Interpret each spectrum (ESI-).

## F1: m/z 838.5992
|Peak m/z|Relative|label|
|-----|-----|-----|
|303.2341|100|C20H31O2-|
|778.5815|31||
|492.3485|11|C25H51NO6P-|
|259.2435|5|C19H31-|
|331.2672|4||
|474.3359|3||
Call: Likely formula C46H84NO7P ([M+HCOO]-, ion C47H85NO9P-). Likely class: Glycerophospholipids. It comes off at 11.2 min. Collision energy 25.

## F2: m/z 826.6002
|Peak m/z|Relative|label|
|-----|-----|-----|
|305.2497|100|C20H33O2-|
|766.5789|48|C44H81NO7P- loss of C2H4O2|
|319.2666|35||
|303.2353|11||
|307.2967|8||
|279.2371|7||
|302.0568|7||
|283.8635|7||
Call: Tentative composition C46H85NO9P-. It comes off at 11.2 min. Collision energy 25.

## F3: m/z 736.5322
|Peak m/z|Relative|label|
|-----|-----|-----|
|303.2344|100|C20H31O2-|
|317.2495|42|C21H33O2-|
|736.5325|21|C42H75NO7P- precursor|
|450.3032|11||
|436.2916|8||
|571.3602|7||
|457.9124|7||
|611.0931|7||
Call: Likely formula C42H76NO7P ([M-H]-, ion C42H75NO7P-). Likely class: Glycerophospholipids. It comes off at 11.1 min. Collision energy 25.

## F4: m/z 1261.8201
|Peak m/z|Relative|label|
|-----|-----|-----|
|290.0887|100|C11H16NO8-|
|87.0079|34||
|1261.8242|24|C65H117N2O21- precursor|
|113.0236|10||
|142.0500|8||
|339.7111|8||
Call: Tentatively GM3 d20:1/22:1, CCCCCCCCC=CCCCCCCCCCCCC(=O)NC(COC1OC(CO)C(OC2OC(CO)C(O)C(OC3(C(=O)O)CC(O)C(NC(C)=O)C(C(O)C(O)CO)O3)C2O)C(O)C1O)C(O)C=CCCCCCCCCCCCCCCC or a related isomer (C65H118N2O21, [M-H]-). It comes off at 11.2 min. Collision energy 25.
Candidates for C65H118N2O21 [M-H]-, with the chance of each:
GM3 d18:1/24:1, CCCCCCCCC=CCCCCCCCCCCCCCC(=O)NC(COC1OC(CO)C(OC2OC(CO)C(O)C(OC3(C(=O)O)CC(O)C(NC(C)=O)C(C(O)C(O)CO)O3)C2O)C(O)C1O)C(O)C=CCCCCCCCCCCCCC: 18%
GM3 d20:1/22:1, CCCCCCCCC=CCCCCCCCCCCCC(=O)NC(COC1OC(CO)C(OC2OC(CO)C(O)C(OC3(C(=O)O)CC(O)C(NC(C)=O)C(C(O)C(O)CO)O3)C2O)C(O)C1O)C(O)C=CCCCCCCCCCCCCCCC: 7%
CCCCCCC=CCCCCCCCCCC(=O)NC(COC1OC(CO)C(OC2OC(CO)C(O)C(OC3(C(=O)O)CC(O)C(NC(C)=O)C(C(O)C(O)CO)O3)C2O)C(O)C1O)C(O)C=CCCCCCCCCCCCCCCCCCCC: 3%
none of these: 72%

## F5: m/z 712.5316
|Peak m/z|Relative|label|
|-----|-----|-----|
|279.2340|100|C18H31O2-|
|267.2342|32|C17H31O2-|
|712.5317|27|C40H75NO7P- precursor|
|293.2498|24|C19H33O2-|
|281.2496|19|C18H33O2-|
|450.2989|8||
|432.2936|4||
|253.2173|4||
|436.2875|2||
|462.2997|2||
Call: Tentative composition C40H75NO7P-. It comes off at 11.2 min. Collision energy 25.

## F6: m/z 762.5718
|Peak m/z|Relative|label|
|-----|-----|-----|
|255.2338|100|C16H31O2-|
|702.5474|30|C39H77NO7P- loss of C2H4O2|
|329.2498|13|C22H33O2-|
|464.3155|8|C23H47NO6P-|
|450.2985|3||
|285.2597|3||
|446.3076|3||
|315.2363|2||
|253.2173|2||
Call: Likely formula C40H80NO7P ([M+HCOO]-, ion C41H81NO9P-). Likely class: Glycerophospholipids. It comes off at 11.2 min. Collision energy 25.

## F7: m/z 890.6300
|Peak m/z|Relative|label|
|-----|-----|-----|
|329.2509|100||
|890.6333|79|C51H89NO9P- precursor|
|357.2823|78||
|830.6091|72|C49H85NO7P- loss of C2H4O2|
|383.2966|39|C26H39O2-|
|327.2342|26|C22H31O2-|
|624.8062|20||
|241.0107|20||
|442.3734|18||
|81.0950|18||
|571.0331|17||
|170.8773|16||
Call: Tentative composition C51H89NO9P-. A better scan would help confirm this. It comes off at 11.2 min. Collision energy 25.

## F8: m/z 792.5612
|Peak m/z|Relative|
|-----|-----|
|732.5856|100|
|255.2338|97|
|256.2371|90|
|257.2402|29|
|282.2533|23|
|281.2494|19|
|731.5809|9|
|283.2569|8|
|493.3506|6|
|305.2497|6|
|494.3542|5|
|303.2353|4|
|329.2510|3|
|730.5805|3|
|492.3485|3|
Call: Tentative composition C45H79NO8P-. The spectrum may be mixed. It comes off at 11.2 min. Collision energy 25.

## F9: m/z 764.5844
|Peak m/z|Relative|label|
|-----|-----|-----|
|255.2338|100|C16H31O2-|
|704.5632|44|C39H79NO7P- loss of C2H4O2|
|466.3312|7|C23H49NO6P-|
|227.2028|3||
|448.3233|2||
Call: Likely formula C40H82NO7P ([M+HCOO]-, ion C41H83NO9P-). Likely class: Glycerophospholipids. It comes off at 11.3 min. Collision energy 25.

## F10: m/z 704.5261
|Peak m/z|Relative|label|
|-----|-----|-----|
|255.2337|100|C16H31O2-|
|466.3325|6|C23H49NO6P-|
|241.2175|5|C15H29O2-|
|269.2488|4||
|227.2019|3||
|448.3227|2||
|283.2646|2||
Call: Likely formula C38H76NO8P ([M-H]-, ion C38H75NO8P-). The spectrum may be mixed. It comes off at 11.3 min. Collision energy 25.

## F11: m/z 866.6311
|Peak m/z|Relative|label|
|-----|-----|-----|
|329.2498|100|C22H33O2-|
|806.6102|56|C47H85NO7P- loss of C2H4O2|
|303.2339|19|C20H31O2-|
|357.2807|17|C24H37O2-|
|494.3641|12|C25H53NO6P-|
|285.2599|6|C21H33-|
|283.2650|3||
|520.3798|3||
|476.3557|3||
|152.9953|3||
|779.5634|2||
Call: Tentatively the lipid PC O-40:5 (C48H88NO7P, [M+HCOO]-). It comes off at 11.3 min. Collision energy 25.

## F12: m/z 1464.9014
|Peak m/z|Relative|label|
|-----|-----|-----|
|290.0895|100|C11H16NO8-|
|87.0080|59||
|1464.9006|27|C73H130N3O26- precursor|
|113.0237|14|C3H3N3O2-•|
|142.0508|13|C6H8NO3-|
|89.0236|11||
|101.0239|10|C4H5O3-|
|100.0395|8||
|154.0510|8|C7H8NO3-|
|143.0344|8||
|170.1091|6||
|126.0555|5|C6H8NO2-|
|202.0731|5|C8H12NO5-|
Call: Likely formula C73H131N3O26 ([M-H]-, ion C73H130N3O26-). It comes off at 11.2 min. Collision energy 25.
Candidates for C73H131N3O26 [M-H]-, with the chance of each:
GM2 d18:1/24:1, CCCCCCCCC=CCCCCCCCCCCCCCC(=O)NC(COC1OC(CO)C(OC2OC(CO)C(OC3OC(CO)C(O)C(O)C3NC(C)=O)C(OC3(C(=O)O)CC(O)C(NC(C)=O)C(C(O)C(O)CO)O3)C2O)C(O)C1O)C(O)C=CCCCCCCCCCCCCC: 30%
GM2 d20:0/22:2, CCCCCC=CCC=CCCCCCCCCCCCC(=O)NC(COC1OC(CO)C(OC2OC(CO)C(OC3OC(CO)C(O)C(O)C3NC(C)=O)C(OC3(C(=O)O)CC(O)C(NC(C)=O)C(C(O)C(O)CO)O3)C2O)C(O)C1O)C(O)CCCCCCCCCCCCCCCCC: 10%
none of these: 60%

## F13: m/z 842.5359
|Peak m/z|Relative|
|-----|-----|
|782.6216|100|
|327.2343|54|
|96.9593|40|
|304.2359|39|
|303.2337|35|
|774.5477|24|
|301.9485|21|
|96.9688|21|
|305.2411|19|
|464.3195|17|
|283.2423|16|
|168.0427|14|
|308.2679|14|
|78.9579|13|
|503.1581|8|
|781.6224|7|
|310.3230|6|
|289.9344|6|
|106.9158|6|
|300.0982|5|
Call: The ion is C46H78NNaO9P-. Another ion of the same compound would help confirm this. It comes off at 11.3 min. Collision energy 25.

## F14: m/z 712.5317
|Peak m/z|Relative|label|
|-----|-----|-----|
|293.2499|100|C19H33O2-|
|279.2337|51|C18H31O2-|
|712.5305|25|C40H75NO7P- precursor|
|267.2337|20|C17H31O2-|
|281.2492|15|C18H33O2-|
|436.2865|9||
|418.2729|5|C21H41NO5P-|
|307.2684|3||
|450.2977|3||
|265.2197|3||
|590.2767|2||
Call: Tentative composition C40H75NO7P-. It comes off at 11.3 min. Collision energy 25.

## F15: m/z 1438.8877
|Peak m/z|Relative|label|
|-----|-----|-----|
|290.0896|100|C11H16NO8-|
|87.0078|43||
|1438.8859|35|C71H128N3O26- precursor|
|262.0959|12|C13H14N2O4-•|
|823.4893|12||
|113.0243|11|C5H5O3-|
|832.1300|11||
|101.0239|10|C4H5O3-|
|202.0736|10|C8H12NO5-|
|634.8037|10||
|97.0484|10||
|1015.6505|9||
|276.7917|9||
|94.9517|9||
Call: Tentatively GM2 d20:1/20:0, CCCCCCCCCCCCCCCC=CC(O)C(COC1OC(CO)C(OC2OC(CO)C(OC3OC(CO)C(O)C(O)C3NC(C)=O)C(OC3(C(=O)O)CC(O)C(NC(C)=O)C(C(O)C(O)CO)O3)C2O)C(O)C1O)NC(=O)CCCCCCCCCCCCCCCCCCC or a related isomer (C71H129N3O26, [M-H]-). It comes off at 11.2 min. Collision energy 25.
Candidates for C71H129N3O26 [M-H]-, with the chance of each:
GM2 d18:1/22:0, CCCCCCCCCCCCCC=CC(O)C(COC1OC(CO)C(OC2OC(CO)C(OC3OC(CO)C(O)C(O)C3NC(C)=O)C(OC3(C(=O)O)CC(O)C(NC(C)=O)C(C(O)C(O)CO)O3)C2O)C(O)C1O)NC(=O)CCCCCCCCCCCCCCCCCCCCC: 30%
GM2 d20:1/20:0, CCCCCCCCCCCCCCCC=CC(O)C(COC1OC(CO)C(OC2OC(CO)C(OC3OC(CO)C(O)C(O)C3NC(C)=O)C(OC3(C(=O)O)CC(O)C(NC(C)=O)C(C(O)C(O)CO)O3)C2O)C(O)C1O)NC(=O)CCCCCCCCCCCCCCCCCCC: 8%
none of these: 62%

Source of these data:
Organism or sample type: Homo sapiens
Instrument: ABI Sciex 6600 TripleTOF
Genotype: wild type
Material: Cultured cells
Strain: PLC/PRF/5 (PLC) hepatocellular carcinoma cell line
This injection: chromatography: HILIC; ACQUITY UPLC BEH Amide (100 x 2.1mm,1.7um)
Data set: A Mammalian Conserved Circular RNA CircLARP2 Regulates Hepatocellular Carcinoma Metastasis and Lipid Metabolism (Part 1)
